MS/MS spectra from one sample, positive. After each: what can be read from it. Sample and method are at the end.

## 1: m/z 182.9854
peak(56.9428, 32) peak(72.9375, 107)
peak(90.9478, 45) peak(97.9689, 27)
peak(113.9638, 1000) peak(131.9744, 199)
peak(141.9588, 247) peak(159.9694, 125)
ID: Reads as inorganic or metal-containing ion. Elutes at 33 s.

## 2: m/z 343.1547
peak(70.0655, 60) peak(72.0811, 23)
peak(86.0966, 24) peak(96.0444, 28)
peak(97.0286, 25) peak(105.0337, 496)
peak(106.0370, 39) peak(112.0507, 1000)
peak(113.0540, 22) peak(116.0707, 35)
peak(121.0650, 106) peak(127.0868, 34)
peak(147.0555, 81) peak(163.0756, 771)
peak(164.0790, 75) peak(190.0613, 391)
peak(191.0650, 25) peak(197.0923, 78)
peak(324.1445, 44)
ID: Ion formula C20H23O5+; adduct and structure open. Elutes at 40 s.

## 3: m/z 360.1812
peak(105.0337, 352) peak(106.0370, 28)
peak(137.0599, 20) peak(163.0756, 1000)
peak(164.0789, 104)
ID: [M+NH4]+ of C20H22O5; best candidate, uncertain: Di(propylene glycol) dibenzoate, CC(COCC(C)OC(=O)c1ccccc1)OC(=O)c1ccccc1. Class: Benzene and substituted derivatives. Elutes at 72 s.
Fragment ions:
- m/z 105.0337 C7H5O+
- m/z 163.0756 C10H11O2+
Structure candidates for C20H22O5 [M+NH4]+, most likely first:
- Di(propylene glycol) dibenzoate, CC(COCC(C)OC(=O)c1ccccc1)OC(=O)c1ccccc1, p=0.63
- 2-(2-benzoyloxypropoxy)propyl benzoate, CC(COC(=O)c1ccccc1)OCC(C)OC(=O)c1ccccc1, p=0.14
- 2-(1-benzoyloxypropan-2-yloxy)propyl benzoate, CC(COC(=O)c1ccccc1)OC(C)COC(=O)c1ccccc1, p=0.06
- 3-(3-benzoyloxypropoxy)propyl benzoate, O=C(OCCCOCCCOC(=O)c1ccccc1)c1ccccc1, p=0.04
- not listed, p=0.13

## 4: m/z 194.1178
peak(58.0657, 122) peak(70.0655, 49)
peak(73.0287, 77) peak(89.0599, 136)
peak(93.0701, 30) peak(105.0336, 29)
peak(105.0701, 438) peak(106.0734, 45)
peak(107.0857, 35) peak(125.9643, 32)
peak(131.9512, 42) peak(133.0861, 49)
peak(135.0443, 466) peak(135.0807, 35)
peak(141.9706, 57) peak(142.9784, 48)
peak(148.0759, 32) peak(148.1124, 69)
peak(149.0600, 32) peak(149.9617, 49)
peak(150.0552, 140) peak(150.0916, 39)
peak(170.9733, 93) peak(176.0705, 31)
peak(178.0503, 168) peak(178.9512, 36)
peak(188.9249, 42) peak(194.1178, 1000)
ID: Likely formula C11H15NO2 ([M+H]+, ion C11H16NO2+). Elutes at 73 s.
Fragment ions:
- m/z 58.0657 C3H8N+
- m/z 70.0655 C4H8N+
- m/z 73.0287 C3H5O2+
- m/z 93.0701 C7H9+
- m/z 105.0336 C7H5O+ loss of C4H11NO
- m/z 105.0701 C8H9+ loss of C3H7NO2
- m/z 107.0857 C8H11+ loss of C3H5NO2
- m/z 135.0443 C8H7O2+ loss of C3H9N
- m/z 135.0807 C9H11O+ loss of C2H5NO
- m/z 148.0759 C9H10NO+ loss of C2H6O
- m/z 148.1124 C10H14N+ loss of CH2O2
- m/z 149.0600 C9H9O2+ loss of C2H7N
- m/z 150.0552 C8H8NO2+ loss of C3H8
- m/z 150.0916 C9H12NO+ loss of C2H4O
- m/z 194.1178 precursor
Structure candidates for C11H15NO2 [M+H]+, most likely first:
- 3,4-Methylenedioxy-N-methylamphetamine (MDMA), CNC(C)Cc1ccc2c(c1)OCO2, p=0.13
- 1,3-Benzodioxolylbutanamine, CCC(N)Cc1ccc2c(c1)OCO2, p=0.03
- 2-(2-phenylethylamino)propanoic acid, CC(NCCc1ccccc1)C(=O)O, p=0.03
- not listed, p=0.81

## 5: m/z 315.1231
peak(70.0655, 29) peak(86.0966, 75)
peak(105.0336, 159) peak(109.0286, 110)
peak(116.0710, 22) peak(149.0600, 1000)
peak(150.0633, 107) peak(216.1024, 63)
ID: Likely Diethylene glycol dibenzoate, O=C(OCCOCCOC(=O)c1ccccc1)c1ccccc1 (C18H18O5, [M+H]+). Elutes at 81 s.
Fragment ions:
- m/z 105.0336 C7H5O+ benzoyl
- m/z 109.0286 C6H5O2+
- m/z 149.0600 C9H9O2+
Structure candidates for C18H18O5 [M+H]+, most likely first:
- Diethylene glycol dibenzoate, O=C(OCCOCCOC(=O)c1ccccc1)c1ccccc1, p=0.82
- not listed, p=0.18

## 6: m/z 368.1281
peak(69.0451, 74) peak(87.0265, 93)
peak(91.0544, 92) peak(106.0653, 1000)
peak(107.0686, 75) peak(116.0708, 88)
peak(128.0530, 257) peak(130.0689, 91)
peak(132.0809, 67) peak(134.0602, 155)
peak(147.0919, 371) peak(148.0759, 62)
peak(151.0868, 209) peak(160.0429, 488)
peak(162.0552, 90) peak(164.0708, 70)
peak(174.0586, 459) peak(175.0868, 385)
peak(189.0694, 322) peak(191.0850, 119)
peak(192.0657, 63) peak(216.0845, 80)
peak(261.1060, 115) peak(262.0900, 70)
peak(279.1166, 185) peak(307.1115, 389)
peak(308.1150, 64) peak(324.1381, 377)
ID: Tentatively CC1(C)SC(C(NC(=O)C(N)c2ccccc2)C(=O)O)NC1C(=O)O or a related isomer (C16H21N3O5S, [M+H]+). Class: Carboxylic acids and derivatives. Elutes at 83 s.
Fragment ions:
- m/z 69.0451 C3H5N2+
- m/z 87.0265 C4H7S+
- m/z 91.0544 C7H7+
- m/z 106.0653 C7H8N+
- m/z 116.0708 C5H10NO2+
- m/z 128.0530 C6H10NS+
- m/z 130.0689 C6H12NS+
- m/z 132.0809 C9H10N+
- m/z 134.0602 C8H8NO+
- m/z 147.0919 C9H11N2+
- m/z 148.0759 C9H10NO+
- m/z 151.0868 C8H11N2O+
- m/z 160.0429 C6H10NO2S+
- m/z 162.0552 C9H8NO2+
- m/z 164.0708 C9H10NO2+
- m/z 174.0586 C7H12NO2S+
- m/z 175.0868 C10H11N2O+
- m/z 192.0657 C10H10NO3+
- m/z 216.0845 C13H14NS+
- m/z 261.1060 C14H17N2OS+
- m/z 262.0900 C14H16NO2S+
- m/z 279.1166 C14H19N2O2S+ loss of C2H3NO3
- m/z 307.1115 C15H19N2O3S+ loss of CH3NO2
- m/z 324.1381 C15H22N3O3S+ loss of CO2
Structure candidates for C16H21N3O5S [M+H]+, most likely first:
- CC1(C)SC(C(NC(=O)C(N)c2ccccc2)C(=O)O)NC1C(=O)O, p=0.60
- not listed, p=0.40

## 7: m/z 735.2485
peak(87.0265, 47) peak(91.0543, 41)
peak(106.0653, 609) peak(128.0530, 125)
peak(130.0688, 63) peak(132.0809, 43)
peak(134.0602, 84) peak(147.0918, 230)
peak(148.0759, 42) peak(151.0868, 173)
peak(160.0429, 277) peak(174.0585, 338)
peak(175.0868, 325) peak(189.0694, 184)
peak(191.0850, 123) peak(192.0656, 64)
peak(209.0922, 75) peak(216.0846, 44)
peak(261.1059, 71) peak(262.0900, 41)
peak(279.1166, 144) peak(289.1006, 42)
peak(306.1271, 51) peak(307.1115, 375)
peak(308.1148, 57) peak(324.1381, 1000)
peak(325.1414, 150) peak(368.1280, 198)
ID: Best ion formula, uncertain: C32H43N6O10S2+. Class: Carboxylic acids and derivatives. Elutes at 87 s.
Fragment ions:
- m/z 87.0265 C4H7S+
- m/z 91.0543 C7H7+
- m/z 106.0653 C7H8N+
- m/z 128.0530 C6H10NS+
- m/z 130.0688 C6H12NS+
- m/z 132.0809 C9H10N+
- m/z 134.0602 C8H8NO+
- m/z 147.0918 C9H11N2+
- m/z 148.0759 C9H10NO+
- m/z 151.0868 C8H11N2O+
- m/z 160.0429 C6H10NO2S+
- m/z 174.0585 C7H12NO2S+
- m/z 175.0868 C10H11N2O+
- m/z 192.0656 C10H10NO3+
- m/z 209.0922 C10H13N2O3+
- m/z 216.0846 C13H14NS+
- m/z 261.1059 C14H17N2OS+
- m/z 262.0900 C14H16NO2S+
- m/z 306.1271 C15H20N3O2S+
Structure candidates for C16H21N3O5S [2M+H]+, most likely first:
- CC1(C)SC(C(NC(=O)C(N)c2ccccc2)C(=O)O)NC1C(=O)O, p=0.30
- not listed, p=0.70

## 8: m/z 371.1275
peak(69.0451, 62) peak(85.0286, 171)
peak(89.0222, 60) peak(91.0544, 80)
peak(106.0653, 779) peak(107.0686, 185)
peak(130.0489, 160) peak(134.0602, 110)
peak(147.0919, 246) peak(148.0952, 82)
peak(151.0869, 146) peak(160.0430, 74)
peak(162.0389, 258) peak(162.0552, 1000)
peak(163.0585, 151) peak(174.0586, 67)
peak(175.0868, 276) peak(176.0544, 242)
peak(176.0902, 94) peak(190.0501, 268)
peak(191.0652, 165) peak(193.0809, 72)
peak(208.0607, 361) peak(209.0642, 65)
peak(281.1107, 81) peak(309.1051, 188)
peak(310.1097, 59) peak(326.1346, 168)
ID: By mass alone: 151.0869 C8H11N2O+, 147.0919 C9H11N2+, 106.0653 C7H8N+, 91.0544 C7H7+, 85.0286 C4H5O2+, 69.0451 C3H5N2+. Elutes at 87 s.

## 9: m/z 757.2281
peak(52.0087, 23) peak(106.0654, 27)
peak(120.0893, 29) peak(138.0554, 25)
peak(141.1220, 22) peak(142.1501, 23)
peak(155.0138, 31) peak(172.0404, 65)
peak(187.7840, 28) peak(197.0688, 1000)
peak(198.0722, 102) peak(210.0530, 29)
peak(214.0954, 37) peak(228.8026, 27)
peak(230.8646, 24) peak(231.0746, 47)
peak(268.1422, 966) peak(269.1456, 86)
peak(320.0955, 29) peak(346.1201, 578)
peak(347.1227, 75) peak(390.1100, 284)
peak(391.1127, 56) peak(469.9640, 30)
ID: Best ion formula, uncertain: C32H42N6NaO10S2+. Another ion of the same compound would help confirm this. Elutes at 88 s.
Fragment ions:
- m/z 197.0688 C10H10N2NaO+
- m/z 268.1422 C14H19N3NaO+

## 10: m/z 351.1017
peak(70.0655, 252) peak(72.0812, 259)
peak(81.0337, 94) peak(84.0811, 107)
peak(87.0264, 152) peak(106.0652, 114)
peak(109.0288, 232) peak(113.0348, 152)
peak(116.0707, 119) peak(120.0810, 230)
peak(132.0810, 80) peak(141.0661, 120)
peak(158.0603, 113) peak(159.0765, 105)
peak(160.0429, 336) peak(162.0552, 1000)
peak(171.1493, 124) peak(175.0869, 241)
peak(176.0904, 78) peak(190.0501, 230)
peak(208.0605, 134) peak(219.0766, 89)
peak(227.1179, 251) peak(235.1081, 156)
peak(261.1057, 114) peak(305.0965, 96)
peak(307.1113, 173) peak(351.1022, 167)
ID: Best ion formula, uncertain: C16H19N2O5S+. Another ion of the same compound would help confirm this. Elutes at 89 s.
Fragment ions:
- m/z 70.0655 C4H8N+
- m/z 72.0812 C4H10N+
- m/z 81.0337 C5H5O+
- m/z 84.0811 C5H10N+
- m/z 87.0264 C4H7S+
- m/z 106.0652 C7H8N+
- m/z 109.0288 C6H5O2+
- m/z 113.0348 C4H5N2O2+
- m/z 116.0707 C5H10NO2+
- m/z 120.0810 C8H10N+
- m/z 132.0810 C9H10N+
- m/z 141.0661 C6H9N2O2+
- m/z 158.0603 C10H8NO+
- m/z 159.0765 C6H11N2O3+
- m/z 160.0429 C6H10NO2S+
- m/z 162.0552 C9H8NO2+
- m/z 175.0869 C10H11N2O+
- m/z 190.0501 C10H8NO3+
- m/z 208.0605 C10H10NO4+
- m/z 219.0766 C11H11N2O3+
- m/z 227.1179 C14H15N2O+
- m/z 235.1081 C12H15N2O3+
- m/z 261.1057 C14H17N2OS+ loss of C2H2O4
- m/z 305.0965 C15H17N2O3S+ loss of CH2O2
- m/z 307.1113 C15H19N2O3S+ loss of CO2
- m/z 351.1022 precursor

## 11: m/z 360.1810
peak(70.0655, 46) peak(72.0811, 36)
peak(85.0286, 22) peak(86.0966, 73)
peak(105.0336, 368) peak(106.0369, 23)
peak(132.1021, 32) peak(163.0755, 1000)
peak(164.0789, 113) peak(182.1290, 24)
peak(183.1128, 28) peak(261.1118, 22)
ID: [M+NH4]+ of C20H22O5; best candidate, uncertain: Di(propylene glycol) dibenzoate, CC(COCC(C)OC(=O)c1ccccc1)OC(=O)c1ccccc1. Class: Benzene and substituted derivatives. Elutes at 116 s.
Fragment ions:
- m/z 105.0336 C7H5O+
- m/z 163.0755 C10H11O2+
Structure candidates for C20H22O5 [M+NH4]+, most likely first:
- Di(propylene glycol) dibenzoate, CC(COCC(C)OC(=O)c1ccccc1)OC(=O)c1ccccc1, p=0.62
- 2-(2-benzoyloxypropoxy)propyl benzoate, CC(COC(=O)c1ccccc1)OCC(C)OC(=O)c1ccccc1, p=0.14
- 2-(1-benzoyloxypropan-2-yloxy)propyl benzoate, CC(COC(=O)c1ccccc1)OC(C)COC(=O)c1ccccc1, p=0.06
- 3-(3-benzoyloxypropoxy)propyl benzoate, O=C(OCCCOCCCOC(=O)c1ccccc1)c1ccccc1, p=0.04
- not listed, p=0.14

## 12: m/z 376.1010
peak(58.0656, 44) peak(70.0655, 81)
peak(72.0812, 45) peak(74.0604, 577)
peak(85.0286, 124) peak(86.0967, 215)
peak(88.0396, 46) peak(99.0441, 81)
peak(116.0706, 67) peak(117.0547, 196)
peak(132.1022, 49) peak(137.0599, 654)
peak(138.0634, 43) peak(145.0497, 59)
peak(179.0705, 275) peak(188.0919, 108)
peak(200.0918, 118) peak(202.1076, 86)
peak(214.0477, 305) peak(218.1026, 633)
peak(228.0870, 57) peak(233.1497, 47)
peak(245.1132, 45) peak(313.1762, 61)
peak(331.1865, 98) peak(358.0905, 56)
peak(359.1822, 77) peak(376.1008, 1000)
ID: Tentative formulas, best first: C11H23NO11P+, score 0.62; C16H19NNaO8+, score 0.29. Assuming C11H23NO11P+: peaks explained: 358.0905 C11H21NO10P+, 228.0870 C10H14NO5+, 218.1026 C9H16NO5+, 214.0477 C5H13NO6P+, 202.1076 C9H16NO4+, 200.0918 C9H14NO4+, 188.0919 C8H14NO4+, 179.0705 C10H11O3+, 145.0497 C6H9O4+, 137.0599 C8H9O2+, 132.1022 C6H14NO2+, 117.0547 C5H9O3+, 116.0706 C5H10NO2+, 99.0441 C5H7O2+, 88.0396 C3H6NO2+, 86.0967 C5H12N+, 85.0286 C4H5O2+, 74.0604 C3H8NO+, 72.0812 C4H10N+, 70.0655 C4H8N+, 58.0656 C3H8N+. Mass differences fit C6H10O5 to 214.0477. Elutes at 121 s.

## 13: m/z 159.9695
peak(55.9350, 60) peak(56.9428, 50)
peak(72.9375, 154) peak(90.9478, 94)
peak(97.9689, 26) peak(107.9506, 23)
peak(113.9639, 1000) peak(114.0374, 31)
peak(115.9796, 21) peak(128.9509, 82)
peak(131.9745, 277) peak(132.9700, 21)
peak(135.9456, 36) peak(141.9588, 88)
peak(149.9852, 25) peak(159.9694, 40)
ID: Reads as inorganic or metal-containing ion. Elutes at 124 s.

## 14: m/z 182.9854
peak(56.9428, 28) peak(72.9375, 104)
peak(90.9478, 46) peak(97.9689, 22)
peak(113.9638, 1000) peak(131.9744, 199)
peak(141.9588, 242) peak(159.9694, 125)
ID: Reads as inorganic or metal-containing ion. Elutes at 168 s.

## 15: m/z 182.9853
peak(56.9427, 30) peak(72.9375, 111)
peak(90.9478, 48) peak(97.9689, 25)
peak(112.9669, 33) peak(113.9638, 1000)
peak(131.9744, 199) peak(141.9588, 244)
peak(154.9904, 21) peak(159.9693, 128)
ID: Reads as inorganic or metal-containing ion. Elutes at 300 s.

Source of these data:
Organism: Mus musculus
MS platform: Q Exactive
Run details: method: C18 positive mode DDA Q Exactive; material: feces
Data set: Maternal Infant Mouse Antibiotics
